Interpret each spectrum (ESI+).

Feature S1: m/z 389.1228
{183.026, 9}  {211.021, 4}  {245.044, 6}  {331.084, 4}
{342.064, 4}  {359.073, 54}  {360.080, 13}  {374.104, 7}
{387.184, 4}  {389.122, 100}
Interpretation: Ion C20H21O8+, likely [M+H]+ of C20H20O8; structure open. RT 4.3 min.

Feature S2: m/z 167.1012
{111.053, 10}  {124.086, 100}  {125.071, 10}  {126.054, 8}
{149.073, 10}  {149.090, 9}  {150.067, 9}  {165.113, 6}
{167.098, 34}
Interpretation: Low-mass fragments fit 124.086 C6H10N3+. No formula scored well. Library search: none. RT 10.3 min.

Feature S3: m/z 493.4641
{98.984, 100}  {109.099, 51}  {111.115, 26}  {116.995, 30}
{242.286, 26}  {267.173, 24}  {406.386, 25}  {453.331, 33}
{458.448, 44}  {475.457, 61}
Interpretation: No formula scored well. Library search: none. RT 9.3 min.

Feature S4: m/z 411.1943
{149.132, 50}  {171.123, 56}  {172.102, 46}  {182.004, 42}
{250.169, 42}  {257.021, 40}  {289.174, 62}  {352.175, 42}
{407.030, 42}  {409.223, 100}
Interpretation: Low-mass fragments fit 171.123 C7H15N4O+, 149.132 C11H17+. No formula scored well. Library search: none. RT 5.1 min.

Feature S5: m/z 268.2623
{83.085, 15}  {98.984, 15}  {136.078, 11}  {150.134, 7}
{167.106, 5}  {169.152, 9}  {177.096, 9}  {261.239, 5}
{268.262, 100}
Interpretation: Ion formula probably C17H34NO+. A better scan would help confirm this. RT 5.4 min.

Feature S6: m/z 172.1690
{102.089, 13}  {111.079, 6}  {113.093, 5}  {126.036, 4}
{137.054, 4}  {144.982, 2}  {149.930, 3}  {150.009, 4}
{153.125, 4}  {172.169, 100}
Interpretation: Ion formula probably C10H22NO+. A better scan would help confirm this. RT 4.1 min.

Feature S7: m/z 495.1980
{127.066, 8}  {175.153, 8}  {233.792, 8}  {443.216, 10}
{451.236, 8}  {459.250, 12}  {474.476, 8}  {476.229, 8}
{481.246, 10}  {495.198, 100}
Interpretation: Ion formula probably C26H32NaO8+. Another ion of the same compound would help confirm this. RT 4.0 min.

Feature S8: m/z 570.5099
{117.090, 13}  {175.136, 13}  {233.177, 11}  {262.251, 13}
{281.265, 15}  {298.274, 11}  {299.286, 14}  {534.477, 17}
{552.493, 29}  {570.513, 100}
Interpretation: No formula scored well. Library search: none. RT 8.9 min.

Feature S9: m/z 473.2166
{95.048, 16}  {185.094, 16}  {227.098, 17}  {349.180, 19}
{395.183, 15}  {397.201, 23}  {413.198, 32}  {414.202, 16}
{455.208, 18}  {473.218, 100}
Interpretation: Ion formula probably C26H33O8+. A better scan would help confirm this. RT 4.0 min.

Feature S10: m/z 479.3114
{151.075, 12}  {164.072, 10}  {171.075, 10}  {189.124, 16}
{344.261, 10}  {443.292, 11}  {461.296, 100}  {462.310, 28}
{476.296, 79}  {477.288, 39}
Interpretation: Ion formula probably C26H43N2O6+. RT 4.9 min.

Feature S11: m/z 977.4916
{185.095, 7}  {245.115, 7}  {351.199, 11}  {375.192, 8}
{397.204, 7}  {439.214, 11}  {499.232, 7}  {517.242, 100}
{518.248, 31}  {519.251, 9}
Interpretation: Main product ions: 439.214 C32H27N2+, 245.115 C11H13N6O+. Ion formula probably C56H65N8O8+. Confidence 0.59. RT 4.4 min.

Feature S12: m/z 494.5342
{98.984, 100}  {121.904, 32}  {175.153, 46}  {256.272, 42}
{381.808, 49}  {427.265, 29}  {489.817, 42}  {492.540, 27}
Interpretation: Likely inorganic or metal-containing ion. Confidence 0.65. RT 10.3 min.

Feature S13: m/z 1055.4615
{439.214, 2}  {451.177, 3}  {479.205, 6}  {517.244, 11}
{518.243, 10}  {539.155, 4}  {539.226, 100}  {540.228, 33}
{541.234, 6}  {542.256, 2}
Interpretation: Ion formula C56H72NaO18+; adduct and structure open. Another ion of the same compound would help confirm this. Some main peaks are unassigned, so the spectrum may be mixed. RT 4.3 min.

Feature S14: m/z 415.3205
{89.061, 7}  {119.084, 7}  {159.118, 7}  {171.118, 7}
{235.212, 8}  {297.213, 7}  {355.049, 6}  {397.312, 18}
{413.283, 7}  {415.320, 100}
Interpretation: Ion formula probably C27H43O3+. RT 5.8 min.

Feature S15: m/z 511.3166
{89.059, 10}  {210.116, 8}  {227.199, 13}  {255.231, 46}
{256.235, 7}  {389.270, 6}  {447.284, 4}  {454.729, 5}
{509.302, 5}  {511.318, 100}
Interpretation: Low-mass fragments fit 89.059 C4H9O2+. Possible markers: 89.059 (polyethylene glycol unit). No formula scored well. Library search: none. RT 6.8 min.

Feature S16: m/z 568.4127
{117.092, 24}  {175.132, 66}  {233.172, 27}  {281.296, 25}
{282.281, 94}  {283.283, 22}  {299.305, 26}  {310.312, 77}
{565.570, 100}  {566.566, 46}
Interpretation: No formula scored well. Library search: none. RT 9.0 min.

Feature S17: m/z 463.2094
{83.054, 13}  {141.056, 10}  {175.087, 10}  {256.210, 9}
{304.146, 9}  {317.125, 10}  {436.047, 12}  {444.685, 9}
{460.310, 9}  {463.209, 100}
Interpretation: Ion formula probably C26H32NaO6+. Another ion of the same compound would help confirm this. RT 4.6 min.

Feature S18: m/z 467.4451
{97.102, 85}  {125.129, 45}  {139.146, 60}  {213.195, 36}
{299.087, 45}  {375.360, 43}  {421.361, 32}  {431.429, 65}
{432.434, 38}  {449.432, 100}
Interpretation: Losses from the precursor: H2O to 449.432. Ion formula C30H59O3+; adduct and structure open. RT 9.2 min.

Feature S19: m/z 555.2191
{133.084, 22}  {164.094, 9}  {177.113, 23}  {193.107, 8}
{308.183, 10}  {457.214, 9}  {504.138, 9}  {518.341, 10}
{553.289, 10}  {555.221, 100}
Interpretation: Ion formula probably C28H36NaO10+. Another ion of the same compound would help confirm this. RT 4.6 min.

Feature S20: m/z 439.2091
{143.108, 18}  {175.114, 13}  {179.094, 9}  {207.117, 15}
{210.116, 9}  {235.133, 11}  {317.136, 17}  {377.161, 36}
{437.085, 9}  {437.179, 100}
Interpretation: Ion formula probably C26H31O6+. May be an in-source fragment. Some main peaks are unassigned, so the spectrum may be mixed. RT 4.3 min.

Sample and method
Organism: Homo sapiens
MS platform: maXis
Study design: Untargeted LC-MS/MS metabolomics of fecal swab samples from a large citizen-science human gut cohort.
Clinical group: unhealthy (not otherwise specified)
Material: feces
Extract: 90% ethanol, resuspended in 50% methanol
Title: AmericanGut3K dataset
Accession: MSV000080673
